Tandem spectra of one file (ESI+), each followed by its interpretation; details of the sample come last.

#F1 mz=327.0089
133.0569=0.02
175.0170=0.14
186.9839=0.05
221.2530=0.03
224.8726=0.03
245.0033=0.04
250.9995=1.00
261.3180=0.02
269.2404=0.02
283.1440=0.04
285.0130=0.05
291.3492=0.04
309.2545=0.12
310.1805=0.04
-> Composition C9H19Cl3O4P+; not identified further. Likely class: Organic phosphoric acids and derivatives. This scan alone may not settle the call. Confidence 0.96. Observed at 107 s.
Chance of each structure for C9H18Cl3O4P [M+H]+: Tris(1-chloro-2-propyl)phosphate, CC(CCl)OP(=O)(OC(C)CCl)OC(C)CCl, p=30%; bis(1-chloropropan-2-yl) 2-chloropropyl phosphate, CC(Cl)COP(=O)(OC(C)CCl)OC(C)CCl, p=3%; other, p=67%

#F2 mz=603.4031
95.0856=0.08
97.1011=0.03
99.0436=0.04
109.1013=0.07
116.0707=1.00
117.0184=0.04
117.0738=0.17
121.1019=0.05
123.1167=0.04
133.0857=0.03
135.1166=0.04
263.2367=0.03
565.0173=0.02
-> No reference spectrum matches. No confident formula. By mass alone: 116.0707 C5H10NO2+, 109.1013 C8H13+, 95.0856 C7H11+. Observed at 170 s.

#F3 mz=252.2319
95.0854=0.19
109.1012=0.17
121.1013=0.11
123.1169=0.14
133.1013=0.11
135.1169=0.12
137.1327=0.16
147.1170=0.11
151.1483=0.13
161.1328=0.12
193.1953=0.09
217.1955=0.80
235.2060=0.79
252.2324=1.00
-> C16H30NO+; most likely C16H29NO as [M+H]+. No structure assigned. Likely class: Fatty Acyls. Confidence 0.85. Observed at 1076 s.
Assigned peaks: 95.0854 C7H11+; 109.1012 C8H13+; 121.1013 C9H13+; 123.1169 C9H15+; 133.1013 C10H13+; 135.1169 C10H15+; 137.1327 C10H17+; 151.1483 C11H19+; 193.1953 C14H25+ loss of C2H5NO; 217.1955 C16H25+ loss of H2O + NH3; 235.2060 C16H27O+ loss of NH3; 252.2324 precursor

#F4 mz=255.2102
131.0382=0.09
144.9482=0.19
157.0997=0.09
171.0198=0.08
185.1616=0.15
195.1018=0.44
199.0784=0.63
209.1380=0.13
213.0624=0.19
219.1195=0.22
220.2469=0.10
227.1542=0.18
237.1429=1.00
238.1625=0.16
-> Best ion formula, uncertain: C19H27+. Another ion of the same compound would help confirm this. Much of the strong signal is not assigned to this ion. Observed at 1100 s.

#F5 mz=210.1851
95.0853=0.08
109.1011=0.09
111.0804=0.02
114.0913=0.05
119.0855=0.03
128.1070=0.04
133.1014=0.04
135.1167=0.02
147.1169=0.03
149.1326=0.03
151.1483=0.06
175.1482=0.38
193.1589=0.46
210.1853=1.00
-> A weak lead: FA 13:2 amide, C13H23NO, [M+H]+. Confidence 0.68. Observed at 1307 s.
Assigned peaks: 95.0853 C7H11+; 109.1011 C8H13+; 111.0804 C7H11O+ loss of C6H13N; 114.0913 C6H12NO+ loss of C7H12; 128.1070 C7H14NO+ loss of C6H10; 133.1014 C10H13+ loss of C3H11NO; 135.1167 C10H15+ loss of C3H9NO; 147.1169 C11H15+ loss of C2H9NO; 149.1326 C11H17+ loss of C2H7NO; 151.1483 C11H19+ loss of C2H5NO; 175.1482 C13H19+ loss of H2O + NH3; 193.1589 C13H21O+ loss of NH3; 210.1853 precursor

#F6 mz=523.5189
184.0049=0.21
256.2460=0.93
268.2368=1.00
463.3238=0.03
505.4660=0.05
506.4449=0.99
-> Composition C33H67N2O2+; not identified further. This scan alone may not settle the call. Much of the strong signal is not assigned to this ion. Observed at 1441 s.

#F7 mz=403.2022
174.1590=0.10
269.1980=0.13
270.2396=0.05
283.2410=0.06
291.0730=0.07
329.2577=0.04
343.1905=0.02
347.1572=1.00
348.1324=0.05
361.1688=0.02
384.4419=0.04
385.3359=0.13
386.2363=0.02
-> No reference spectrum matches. Ranked ion formulas (unconfirmed): C23H32O4P+ 0.09. Observed at 1621 s.

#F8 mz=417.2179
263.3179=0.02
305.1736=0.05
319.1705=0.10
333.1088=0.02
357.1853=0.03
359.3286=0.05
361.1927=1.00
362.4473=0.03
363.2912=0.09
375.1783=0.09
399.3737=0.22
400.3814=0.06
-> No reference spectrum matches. Ranked ion formulas (unconfirmed): C24H34O4P+ 0.11. Observed at 1761 s.

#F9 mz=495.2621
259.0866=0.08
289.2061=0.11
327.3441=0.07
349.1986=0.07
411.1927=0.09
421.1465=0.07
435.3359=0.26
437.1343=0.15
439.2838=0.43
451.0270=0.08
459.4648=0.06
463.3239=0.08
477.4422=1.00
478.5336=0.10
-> Best ion formula, uncertain: C28H41NaO4P+. Another ion of the same compound would help confirm this. Observed at 1762 s.

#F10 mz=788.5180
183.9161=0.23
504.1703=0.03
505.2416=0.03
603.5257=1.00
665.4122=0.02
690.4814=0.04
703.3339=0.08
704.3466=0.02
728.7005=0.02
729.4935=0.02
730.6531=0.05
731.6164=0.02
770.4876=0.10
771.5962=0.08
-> Likely the lipid PE 38:5 (C43H76NO8P, [M+Na]+). Confidence 0.72. Observed at 1952 s.
Assigned peaks: 690.4814 C38H70NNaO6P+ loss of C5H6O2

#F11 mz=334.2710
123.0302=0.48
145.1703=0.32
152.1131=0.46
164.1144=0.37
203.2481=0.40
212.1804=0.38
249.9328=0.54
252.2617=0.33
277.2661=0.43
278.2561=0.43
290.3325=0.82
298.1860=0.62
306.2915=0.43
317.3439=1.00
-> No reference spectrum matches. No confident formula. By mass alone: 145.1703 C8H21N2+. Observed at 2004 s.

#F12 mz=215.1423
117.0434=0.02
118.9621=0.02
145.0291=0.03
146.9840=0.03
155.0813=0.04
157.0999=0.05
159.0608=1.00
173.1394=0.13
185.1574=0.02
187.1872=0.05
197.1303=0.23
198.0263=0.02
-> Best ion formula, uncertain: C15H19O+. This spectrum alone may not be enough to confirm it. Much of the strong signal is not assigned to this ion. Observed at 2266 s.

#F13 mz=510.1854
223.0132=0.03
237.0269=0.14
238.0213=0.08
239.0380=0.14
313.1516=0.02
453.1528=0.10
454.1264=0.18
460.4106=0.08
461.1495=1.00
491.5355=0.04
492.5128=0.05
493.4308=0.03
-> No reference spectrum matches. Ranked ion formulas (unconfirmed): C26H28N3O8+ 0.22. Neutral losses: C4H8 to 454.1264. Observed at 2301 s.

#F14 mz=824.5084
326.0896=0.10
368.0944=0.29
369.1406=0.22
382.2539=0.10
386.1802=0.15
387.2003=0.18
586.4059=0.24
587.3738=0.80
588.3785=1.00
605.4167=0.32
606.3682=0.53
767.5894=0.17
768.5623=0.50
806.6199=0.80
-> Best ion formula, uncertain: C48H69N3NaO7+. What was isolated is the M+2 isotope of that ion. Confidence 0.65. Observed at 2588 s.

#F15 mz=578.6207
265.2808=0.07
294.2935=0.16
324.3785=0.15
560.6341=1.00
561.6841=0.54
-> Reads as inorganic or metal-containing ion. Confidence 0.65. Observed at 4115 s.

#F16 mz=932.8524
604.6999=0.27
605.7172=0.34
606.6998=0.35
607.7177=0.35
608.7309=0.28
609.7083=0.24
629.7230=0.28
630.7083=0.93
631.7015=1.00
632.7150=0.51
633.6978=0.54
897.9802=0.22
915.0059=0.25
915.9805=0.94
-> Best ion formula, uncertain: C59H112NO6+. What was isolated is the M+2 isotope of that ion. Observed at 4335 s.

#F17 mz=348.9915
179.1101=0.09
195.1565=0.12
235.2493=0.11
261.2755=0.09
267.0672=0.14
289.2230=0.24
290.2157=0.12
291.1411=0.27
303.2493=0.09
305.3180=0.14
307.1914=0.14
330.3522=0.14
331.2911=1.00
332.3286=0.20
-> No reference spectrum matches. No confident formula. Observed at 4667 s.

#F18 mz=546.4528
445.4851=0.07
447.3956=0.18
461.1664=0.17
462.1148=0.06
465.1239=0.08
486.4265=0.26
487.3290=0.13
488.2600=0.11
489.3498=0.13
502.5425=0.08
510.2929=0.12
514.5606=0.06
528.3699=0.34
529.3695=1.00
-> Best ion formula, uncertain: C34H60NO4+. This scan alone may not settle the call. Observed at 5272 s.

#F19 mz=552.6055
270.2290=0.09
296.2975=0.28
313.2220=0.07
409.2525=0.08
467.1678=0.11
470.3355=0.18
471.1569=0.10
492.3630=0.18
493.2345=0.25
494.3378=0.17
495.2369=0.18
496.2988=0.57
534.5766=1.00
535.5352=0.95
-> Best ion formula, uncertain: C37H78NO+. Observed at 5281 s.

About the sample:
Source: Homo sapiens
MS platform: LTQ Orbitrap Velos
Treatment: MERS-CoV delta16 mutant infection
Material: Calu-3 2B4 cells
Method: lipidomics, positive mode
Time: 7 hours
Dataset: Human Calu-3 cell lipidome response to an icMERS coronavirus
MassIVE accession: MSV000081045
